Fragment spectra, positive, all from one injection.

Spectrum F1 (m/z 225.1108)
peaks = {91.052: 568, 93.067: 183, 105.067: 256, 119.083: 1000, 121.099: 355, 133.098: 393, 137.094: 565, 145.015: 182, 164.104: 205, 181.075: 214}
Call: Tentative formulas, best first: C12H17O4+ (40% of fragment height). Top candidate: [M+H]+ of C12H16O4. If C12H17O4+: fragments: 137.094 C9H13O+, 121.099 C9H13+, 119.083 C9H11+, 91.052 C7H7+. Losses from the precursor: C5H8O4 to 93.067. tR 2.8 min.

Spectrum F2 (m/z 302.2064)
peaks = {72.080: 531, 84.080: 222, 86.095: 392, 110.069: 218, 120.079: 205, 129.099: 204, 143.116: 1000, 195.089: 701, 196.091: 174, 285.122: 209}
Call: Ion C14H28N3O4+, likely [M+H]+ of C14H27N3O4; structure open. A better scan would help confirm this. tR 2.2 min.
Peak assignments: 72.080: C4H10N+; 84.080: C5H10N+; 86.095: C5H12N+; 120.079: C8H10N+; 143.116: C7H15N2O+
Structure candidates for C14H27N3O4 [M+H]+, most likely first: Ala-Leu-Val, CC(C)CC(NC(=O)C(C)N)C(=O)NC(C(=O)O)C(C)C 0.11; Ala-Ile-Val, CCC(C)C(NC(=O)C(C)N)C(=O)NC(C(=O)O)C(C)C 0.10; Leu-Ala-Val, CC(C)CC(N)C(=O)NC(C)C(=O)NC(C(=O)O)C(C)C 0.03; something else 0.76

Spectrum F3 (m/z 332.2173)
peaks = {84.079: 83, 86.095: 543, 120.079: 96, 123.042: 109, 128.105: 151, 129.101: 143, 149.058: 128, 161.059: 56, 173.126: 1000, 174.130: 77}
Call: Ion C15H30N3O5+, likely [M+H]+ of C15H29N3O5; structure open. tR 2.7 min.
Peak assignments: 84.079: C5H10N+; 86.095: C5H12N+; 120.079: C8H10N+; 123.042: C7H7O2+; 128.105: C7H14NO+; 129.101: C6H13N2O+; 149.058: C9H9O2+; 161.059: C10H9O2+; 173.126: C8H17N2O2+
Structure candidates for C15H29N3O5 [M+H]+, most likely first: Ser-Ile-Ile, CCC(C)C(NC(=O)C(NC(=O)C(N)CO)C(C)CC)C(=O)O 0.16; Ser-Ile-Leu, CCC(C)C(NC(=O)C(N)CO)C(=O)NC(CC(C)C)C(=O)O 0.10; Ser-Leu-Leu, CC(C)CC(NC(=O)C(CC(C)C)NC(=O)C(N)CO)C(=O)O 0.04; Ser-Leu-Ile, CCC(C)C(NC(=O)C(CC(C)C)NC(=O)C(N)CO)C(=O)O 0.04; something else 0.66

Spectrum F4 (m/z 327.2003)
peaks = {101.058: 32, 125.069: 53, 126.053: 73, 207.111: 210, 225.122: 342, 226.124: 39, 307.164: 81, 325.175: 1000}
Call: Tentative composition C14H31O8+. A better scan would help confirm this. Some main peaks are unassigned, so the spectrum may be mixed. tR 2.5 min.

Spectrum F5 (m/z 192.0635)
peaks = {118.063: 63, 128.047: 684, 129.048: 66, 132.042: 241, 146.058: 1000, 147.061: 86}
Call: [M+H]+ of C10H9NO3, probably (2-oxo-2,3-dihydro-1H-indol-3-yl)acetic acid, O=C(O)CC1C(O)=Nc2ccccc21. Likely class: Indoles and derivatives. tR 2.5 min.
Peak assignments: 118.063: C8H8N+; 128.047: C9H6N+; 132.042: C8H6NO+; 146.058: C9H8NO+
Structure candidates for C10H9NO3 [M+H]+, most likely first: (2-oxo-2,3-dihydro-1H-indol-3-yl)acetic acid, O=C(O)CC1C(O)=Nc2ccccc21 0.88; something else 0.12

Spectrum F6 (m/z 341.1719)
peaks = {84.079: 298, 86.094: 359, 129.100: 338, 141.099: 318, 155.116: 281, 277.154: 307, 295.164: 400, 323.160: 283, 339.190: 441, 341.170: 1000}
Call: Tentative composition C16H25N2O6+. A better scan would help confirm this. tR 2.3 min.
Peak assignments: 84.079: C5H10N+; 86.094: C5H12N+; 129.100: C6H13N2O+; 141.099: C7H13N2O+; 155.116: C8H15N2O+; 277.154: C15H21N2O3+; 295.164: C15H23N2O4+; 341.170: C16H25N2O6+ precursor

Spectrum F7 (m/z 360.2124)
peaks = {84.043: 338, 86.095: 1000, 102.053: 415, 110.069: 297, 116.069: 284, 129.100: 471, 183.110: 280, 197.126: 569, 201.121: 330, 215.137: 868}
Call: [M+H]+ of C16H29N3O6; a weak lead is Glu-Val-Leu, CC(C)CC(NC(=O)C(NC(=O)C(N)CCC(=O)O)C(C)C)C(=O)O or something close to it. tR 2.3 min.
Peak assignments: 84.043: C4H6NO+; 86.095: C5H12N+; 102.053: C4H8NO2+; 110.069: C5H8N3+; 116.069: C5H10NO2+; 129.100: C6H13N2O+; 183.110: C9H15N2O2+; 197.126: C10H17N2O2+; 201.121: C9H17N2O3+; 215.137: C10H19N2O3+
Structure candidates for C16H29N3O6 [M+H]+, most likely first: Glu-Val-Leu, CC(C)CC(NC(=O)C(NC(=O)C(N)CCC(=O)O)C(C)C)C(=O)O 0.11; Glu-Leu-Val, CC(C)CC(NC(=O)C(N)CCC(=O)O)C(=O)NC(C(=O)O)C(C)C 0.09; Glu-Val-Ile, CCC(C)C(NC(=O)C(NC(=O)C(N)CCC(=O)O)C(C)C)C(=O)O 0.04; Glu-Ile-Val, CCC(C)C(NC(=O)C(N)CCC(=O)O)C(=O)NC(C(=O)O)C(C)C 0.04; something else 0.72

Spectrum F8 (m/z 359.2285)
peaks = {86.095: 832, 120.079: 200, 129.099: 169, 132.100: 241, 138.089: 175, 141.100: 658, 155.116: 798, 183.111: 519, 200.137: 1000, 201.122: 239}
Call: [M+H]+ of C16H30N4O5; a weak lead is Asn-Ile-Leu, CCC(C)C(NC(=O)C(N)CC(N)=O)C(=O)NC(CC(C)C)C(=O)O or something close to it. tR 2.8 min.
Peak assignments: 86.095: C5H12N+; 120.079: C8H10N+; 132.100: C6H14NO2+; 138.089: C8H12NO+; 141.100: C7H13N2O+; 155.116: C8H15N2O+; 183.111: C9H15N2O2+; 200.137: C9H18N3O2+; 201.122: C9H17N2O3+

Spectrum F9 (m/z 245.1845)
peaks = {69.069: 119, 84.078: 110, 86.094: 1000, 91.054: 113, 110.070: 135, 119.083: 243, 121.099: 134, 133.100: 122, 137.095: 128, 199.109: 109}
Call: Tentative composition C12H25N2O3+. tR 3.1 min.
Peak assignments: 69.069: C5H9+; 86.094: C5H12N+; 91.054: C7H7+; 119.083: C9H11+; 121.099: C9H13+; 133.100: C10H13+; 137.095: C9H13O+

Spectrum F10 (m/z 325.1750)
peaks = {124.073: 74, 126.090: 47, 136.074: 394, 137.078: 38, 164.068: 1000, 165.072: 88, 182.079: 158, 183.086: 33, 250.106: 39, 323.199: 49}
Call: Tentative composition C16H25N2O5+. The call may need more than this one scan. tR 2.9 min.
Peak assignments: 124.073: C7H10NO+; 126.090: C7H12NO+; 136.074: C8H10NO+; 164.068: C9H10NO2+; 182.079: C9H12NO3+

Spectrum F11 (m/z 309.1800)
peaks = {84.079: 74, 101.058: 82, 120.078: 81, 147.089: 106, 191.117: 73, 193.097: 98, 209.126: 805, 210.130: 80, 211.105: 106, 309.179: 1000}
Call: Tentative composition C16H25N2O4+. tR 2.5 min.
Peak assignments: 84.079: C5H10N+; 101.058: C5H9O2+; 120.078: C8H10N+; 147.089: C9H11N2+; 191.117: C11H15N2O+; 209.126: C11H17N2O2+; 211.105: C10H15N2O3+; 309.179: C16H25N2O4+ precursor

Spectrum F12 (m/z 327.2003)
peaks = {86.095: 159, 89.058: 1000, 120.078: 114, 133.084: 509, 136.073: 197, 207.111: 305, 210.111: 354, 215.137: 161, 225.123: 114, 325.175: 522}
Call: By mass alone: 89.058 C4H9O2+, 86.095 C5H12N+. tR 2.4 min.

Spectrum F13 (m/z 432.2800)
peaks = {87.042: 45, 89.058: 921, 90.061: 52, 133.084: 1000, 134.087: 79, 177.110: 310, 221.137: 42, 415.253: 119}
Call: [M+NH4]+ of C18H38O10, probably Nonaethylene glycol, OCCOCCOCCOCCOCCOCCOCCOCCOCCO. tR 2.8 min.
Peak assignments: 87.042: C4H7O2+; 89.058: C4H9O2+; 133.084: C6H13O3+; 177.110: C8H17O4+; 221.137: C10H21O5+
Structure candidates for C18H38O10 [M+NH4]+, most likely first: Nonaethylene glycol, OCCOCCOCCOCCOCCOCCOCCOCCOCCO 0.88; something else 0.12

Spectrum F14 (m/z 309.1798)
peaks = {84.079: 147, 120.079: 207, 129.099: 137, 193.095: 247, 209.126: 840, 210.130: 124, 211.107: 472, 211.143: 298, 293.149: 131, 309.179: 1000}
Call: Tentative composition C16H25N2O4+. The call may need more than this one scan. tR 2.4 min.
Peak assignments: 84.079: C5H10N+; 120.079: C8H10N+; 193.095: C10H13N2O2+; 209.126: C11H17N2O2+; 211.107: C10H15N2O3+; 211.143: C11H19N2O2+; 293.149: C15H21N2O4+; 309.179: C16H25N2O4+ precursor

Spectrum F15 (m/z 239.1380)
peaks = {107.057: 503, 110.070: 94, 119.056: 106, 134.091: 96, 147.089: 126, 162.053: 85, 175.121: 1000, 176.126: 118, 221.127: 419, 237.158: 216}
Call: Ion C12H19N2O3+, likely [M+H]+ of C12H18N2O3; structure open. A better scan would help confirm this. tR 2.2 min.
Peak assignments: 147.089: C9H11N2+; 162.053: C9H8NO2+; 175.121: C11H15N2+; 221.127: C12H17N2O2+

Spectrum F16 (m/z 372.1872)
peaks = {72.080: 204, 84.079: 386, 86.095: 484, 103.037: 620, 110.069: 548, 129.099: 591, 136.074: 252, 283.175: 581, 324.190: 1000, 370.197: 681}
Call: By mass alone: 103.037 C4H7O3+, 86.095 C5H12N+, 84.079 C5H10N+, 72.080 C4H10N+. tR 2.3 min.

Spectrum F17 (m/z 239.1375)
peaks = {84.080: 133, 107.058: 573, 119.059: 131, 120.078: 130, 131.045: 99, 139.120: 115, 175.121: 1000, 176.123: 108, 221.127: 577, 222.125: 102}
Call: Tentative composition C12H19N2O3+. A better scan would help confirm this. tR 2.3 min.
Peak assignments: 84.080: C5H10N+; 107.058: C6H7N2+; 119.059: C7H7N2+; 139.120: C8H15N2+; 175.121: C11H15N2+; 221.127: C12H17N2O2+

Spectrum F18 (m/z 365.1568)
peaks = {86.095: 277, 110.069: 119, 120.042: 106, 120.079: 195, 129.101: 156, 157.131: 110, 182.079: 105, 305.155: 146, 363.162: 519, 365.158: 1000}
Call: By mass alone: 86.095 C5H12N+. tR 2.5 min.

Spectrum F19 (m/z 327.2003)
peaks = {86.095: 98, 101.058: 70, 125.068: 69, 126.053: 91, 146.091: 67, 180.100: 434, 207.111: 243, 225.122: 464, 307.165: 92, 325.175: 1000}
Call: Tentative composition C14H31O8+. A better scan would help confirm this. Some main peaks are unassigned, so the spectrum may be mixed. tR 2.6 min.

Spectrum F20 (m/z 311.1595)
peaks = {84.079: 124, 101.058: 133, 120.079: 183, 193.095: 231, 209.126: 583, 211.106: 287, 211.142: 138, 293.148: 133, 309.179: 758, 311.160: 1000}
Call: Tentative composition C15H23N2O5+. The call may need more than this one scan. tR 2.4 min.
Peak assignments: 84.079: C5H10N+; 101.058: C5H9O2+; 120.079: C8H10N+; 193.095: C10H13N2O2+; 209.126: C11H17N2O2+; 211.106: C10H15N2O3+; 211.142: C11H19N2O2+; 293.148: C15H21N2O4+; 311.160: C15H23N2O5+ precursor

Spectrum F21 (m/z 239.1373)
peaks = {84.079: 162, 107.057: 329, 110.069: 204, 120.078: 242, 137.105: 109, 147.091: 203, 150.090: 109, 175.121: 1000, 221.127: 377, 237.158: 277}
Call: Tentative composition C12H19N2O3+. A better scan would help confirm this. tR 2.2 min.
Peak assignments: 84.079: C5H10N+; 120.078: C8H10N+; 137.105: C8H13N2+; 147.091: C9H11N2+; 150.090: C9H12NO+; 175.121: C11H15N2+; 221.127: C12H17N2O2+

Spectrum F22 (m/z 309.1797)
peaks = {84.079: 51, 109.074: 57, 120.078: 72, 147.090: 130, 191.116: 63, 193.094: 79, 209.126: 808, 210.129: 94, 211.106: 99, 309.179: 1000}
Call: Tentative composition C16H25N2O4+. tR 2.5 min.
Peak assignments: 84.079: C5H10N+; 109.074: C6H9N2+; 120.078: C8H10N+; 147.090: C9H11N2+; 191.116: C11H15N2O+; 193.094: C10H13N2O2+; 209.126: C11H17N2O2+; 211.106: C10H15N2O3+; 309.179: C16H25N2O4+ precursor

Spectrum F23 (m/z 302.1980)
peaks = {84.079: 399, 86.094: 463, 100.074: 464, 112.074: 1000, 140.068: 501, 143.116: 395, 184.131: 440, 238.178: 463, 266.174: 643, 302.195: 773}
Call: Ion C15H28NO5+, likely [M+H]+ of C15H27NO5; structure open. A better scan would help confirm this. tR 2.7 min.
Peak assignments: 84.079: C5H10N+; 86.094: C5H12N+; 100.074: C5H10NO+; 112.074: C6H10NO+; 140.068: C7H10NO2+; 184.131: C10H18NO2+; 238.178: C14H24NO2+; 266.174: C15H24NO3+; 302.195: C15H28NO5+ precursor

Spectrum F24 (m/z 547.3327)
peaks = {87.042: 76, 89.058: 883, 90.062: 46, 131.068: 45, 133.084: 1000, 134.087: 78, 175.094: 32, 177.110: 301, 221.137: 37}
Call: [M+H]+ of C24H50O13, probably dodecaethylene glycol, OCCOCCOCCOCCOCCOCCOCCOCCOCCOCCOCCOCCO. tR 3.0 min.
Peak assignments: 87.042: C4H7O2+; 89.058: C4H9O2+; 131.068: C6H11O3+; 133.084: C6H13O3+; 177.110: C8H17O4+
Structure candidates for C24H50O13 [M+H]+, most likely first: dodecaethylene glycol, OCCOCCOCCOCCOCCOCCOCCOCCOCCOCCOCCOCCO 0.83; something else 0.17

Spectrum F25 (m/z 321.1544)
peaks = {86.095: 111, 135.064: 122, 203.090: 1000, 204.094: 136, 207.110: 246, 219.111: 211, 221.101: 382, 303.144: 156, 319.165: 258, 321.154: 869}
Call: Tentative composition C15H21N4O4+. tR 2.3 min.
Peak assignments: 86.095: C5H12N+; 203.090: C10H11N4O+; 207.110: C11H15N2O2+; 219.111: C12H15N2O2+; 221.101: C10H13N4O2+; 303.144: C15H19N4O3+; 321.154: C15H21N4O4+ precursor

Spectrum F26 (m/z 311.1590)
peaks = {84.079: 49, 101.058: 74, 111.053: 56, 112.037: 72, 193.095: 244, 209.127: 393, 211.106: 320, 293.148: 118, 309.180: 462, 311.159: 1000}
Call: Tentative composition C15H23N2O5+. The call may need more than this one scan. tR 2.5 min.
Peak assignments: 84.079: C5H10N+; 101.058: C5H9O2+; 111.053: C5H7N2O+; 112.037: C5H6NO2+; 193.095: C10H13N2O2+; 209.127: C11H17N2O2+; 211.106: C10H15N2O3+; 293.148: C15H21N2O4+; 311.159: C15H23N2O5+ precursor

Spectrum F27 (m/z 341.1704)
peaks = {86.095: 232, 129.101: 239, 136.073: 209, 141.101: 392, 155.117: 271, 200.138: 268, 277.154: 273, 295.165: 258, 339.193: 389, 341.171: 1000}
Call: Losses from the precursor: CH2O2 + H2O to 277.154. By mass alone: 86.095 C5H12N+. tR 2.2 min.

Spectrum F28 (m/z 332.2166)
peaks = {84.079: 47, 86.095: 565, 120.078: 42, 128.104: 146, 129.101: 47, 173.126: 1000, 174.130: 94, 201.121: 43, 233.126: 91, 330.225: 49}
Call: [M+H]+ of C15H29N3O5; a weak lead is Ser-Ile-Leu, CCC(C)C(NC(=O)C(N)CO)C(=O)NC(CC(C)C)C(=O)O or something close to it. tR 2.8 min.
Peak assignments: 84.079: C5H10N+; 86.095: C5H12N+; 120.078: C8H10N+; 128.104: C7H14NO+; 129.101: C6H13N2O+; 173.126: C8H17N2O2+; 201.121: C9H17N2O3+; 233.126: C13H17N2O2+
Structure candidates for C15H29N3O5 [M+H]+, most likely first: Ser-Ile-Ile, CCC(C)C(NC(=O)C(NC(=O)C(N)CO)C(C)CC)C(=O)O 0.16; Ser-Ile-Leu, CCC(C)C(NC(=O)C(N)CO)C(=O)NC(CC(C)C)C(=O)O 0.10; Ser-Leu-Leu, CC(C)CC(NC(=O)C(CC(C)C)NC(=O)C(N)CO)C(=O)O 0.04; Ser-Leu-Ile, CCC(C)C(NC(=O)C(CC(C)C)NC(=O)C(N)CO)C(=O)O 0.04; something else 0.66

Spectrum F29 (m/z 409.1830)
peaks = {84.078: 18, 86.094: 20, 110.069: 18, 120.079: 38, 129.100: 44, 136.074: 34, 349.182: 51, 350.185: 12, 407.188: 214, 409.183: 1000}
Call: By mass alone: 86.094 C5H12N+, 84.078 C5H10N+. tR 2.7 min.

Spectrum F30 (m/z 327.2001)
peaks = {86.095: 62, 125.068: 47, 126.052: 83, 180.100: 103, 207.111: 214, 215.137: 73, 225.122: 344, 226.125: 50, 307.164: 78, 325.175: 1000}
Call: Tentative composition C14H31O8+. A better scan would help confirm this. Some main peaks are unassigned, so the spectrum may be mixed. tR 2.6 min.

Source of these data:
Sample origin: Homo sapiens
Instrument: maXis
Method: positive polarity, maXis Q-TOF
Material: homogenized human fecal material
Title: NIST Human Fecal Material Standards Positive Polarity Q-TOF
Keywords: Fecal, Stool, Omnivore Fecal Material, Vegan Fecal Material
